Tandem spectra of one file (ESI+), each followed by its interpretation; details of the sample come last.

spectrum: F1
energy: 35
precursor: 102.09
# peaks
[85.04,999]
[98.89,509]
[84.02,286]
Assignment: Ion formula probably C5H12NO+. A better scan would help confirm this. Elutes at 1774 s.

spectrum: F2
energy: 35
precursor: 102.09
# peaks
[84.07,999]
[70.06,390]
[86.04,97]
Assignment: Ion formula probably C5H12NO+. A better scan would help confirm this. Elutes at 1782 s.

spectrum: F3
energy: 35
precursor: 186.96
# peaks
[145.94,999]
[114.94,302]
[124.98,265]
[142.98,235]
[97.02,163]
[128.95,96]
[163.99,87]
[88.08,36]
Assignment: Reads as inorganic or metal-containing ion. Elutes at 1769 s.

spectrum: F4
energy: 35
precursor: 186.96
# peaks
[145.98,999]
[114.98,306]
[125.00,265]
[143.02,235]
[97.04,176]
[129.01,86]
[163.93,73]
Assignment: Reads as inorganic or metal-containing ion. A better scan would help confirm this. Elutes at 1782 s.

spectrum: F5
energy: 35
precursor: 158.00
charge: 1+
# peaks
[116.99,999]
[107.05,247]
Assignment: Reads as inorganic or metal-containing ion. A better scan would help confirm this. Elutes at 1790 s.

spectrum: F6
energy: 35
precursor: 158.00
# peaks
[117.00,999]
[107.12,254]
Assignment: Reads as inorganic or metal-containing ion. A better scan would help confirm this. Elutes at 1795 s.

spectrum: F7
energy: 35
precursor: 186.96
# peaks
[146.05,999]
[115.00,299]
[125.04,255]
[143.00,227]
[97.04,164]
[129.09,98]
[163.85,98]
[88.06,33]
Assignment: Reads as inorganic or metal-containing ion. A better scan would help confirm this. Elutes at 1778 s.

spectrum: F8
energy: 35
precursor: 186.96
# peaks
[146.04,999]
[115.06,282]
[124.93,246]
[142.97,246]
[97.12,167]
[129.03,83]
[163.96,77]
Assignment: Reads as inorganic or metal-containing ion. A better scan would help confirm this. Elutes at 1775 s.

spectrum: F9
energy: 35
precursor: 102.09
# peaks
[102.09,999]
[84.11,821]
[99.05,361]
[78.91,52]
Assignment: Ion formula probably C5H12NO+. A better scan would help confirm this. Elutes at 1779 s.

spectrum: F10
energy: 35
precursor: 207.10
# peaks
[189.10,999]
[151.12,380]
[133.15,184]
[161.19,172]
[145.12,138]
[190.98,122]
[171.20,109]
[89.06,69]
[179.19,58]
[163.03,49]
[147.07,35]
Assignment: Ion formula probably C12H15O3+. Another ion of the same compound would help confirm this. Elutes at 1784 s.

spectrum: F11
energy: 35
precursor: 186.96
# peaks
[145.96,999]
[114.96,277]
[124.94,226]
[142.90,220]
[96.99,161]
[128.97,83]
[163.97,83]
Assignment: Reads as inorganic or metal-containing ion. Elutes at 1780 s.

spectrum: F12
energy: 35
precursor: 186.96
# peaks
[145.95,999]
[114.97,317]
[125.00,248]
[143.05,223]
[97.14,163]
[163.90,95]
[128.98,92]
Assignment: Reads as inorganic or metal-containing ion. A better scan would help confirm this. Elutes at 1789 s.

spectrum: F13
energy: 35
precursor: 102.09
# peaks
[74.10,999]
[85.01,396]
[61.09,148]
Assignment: Composition C5H12NO+; not identified further. A better scan would help confirm this. Elutes at 1787 s.

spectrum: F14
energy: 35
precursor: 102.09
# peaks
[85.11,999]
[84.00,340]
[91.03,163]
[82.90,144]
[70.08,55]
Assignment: Ion formula probably C5H12NO+. A better scan would help confirm this. Elutes at 1789 s.

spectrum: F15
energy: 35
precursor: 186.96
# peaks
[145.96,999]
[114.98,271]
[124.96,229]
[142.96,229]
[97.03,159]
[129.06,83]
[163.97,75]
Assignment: Reads as inorganic or metal-containing ion. Elutes at 1794 s.

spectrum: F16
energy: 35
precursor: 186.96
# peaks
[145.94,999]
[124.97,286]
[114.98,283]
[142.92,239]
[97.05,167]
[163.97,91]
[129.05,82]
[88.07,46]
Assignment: Reads as inorganic or metal-containing ion. Elutes at 1787 s.

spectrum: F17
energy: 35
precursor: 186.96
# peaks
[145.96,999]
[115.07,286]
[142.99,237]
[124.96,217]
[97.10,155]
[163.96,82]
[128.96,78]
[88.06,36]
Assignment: Reads as inorganic or metal-containing ion. A better scan would help confirm this. Elutes at 1785 s.

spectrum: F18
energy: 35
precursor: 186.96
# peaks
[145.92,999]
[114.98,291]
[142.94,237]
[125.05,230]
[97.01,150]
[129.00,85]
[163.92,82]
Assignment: Reads as inorganic or metal-containing ion. A better scan would help confirm this. Elutes at 1792 s.

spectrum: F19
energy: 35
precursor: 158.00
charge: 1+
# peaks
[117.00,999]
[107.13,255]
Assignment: Reads as inorganic or metal-containing ion. A better scan would help confirm this. Elutes at 1772 s.

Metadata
Listed for the study as a whole: Physcomitrium patens, blank sample
Instrument: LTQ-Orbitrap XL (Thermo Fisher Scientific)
Sample: tissue: gametophore; treatment: 18O treatment; strain: Gransden; organism: Physcomitrium patens
Data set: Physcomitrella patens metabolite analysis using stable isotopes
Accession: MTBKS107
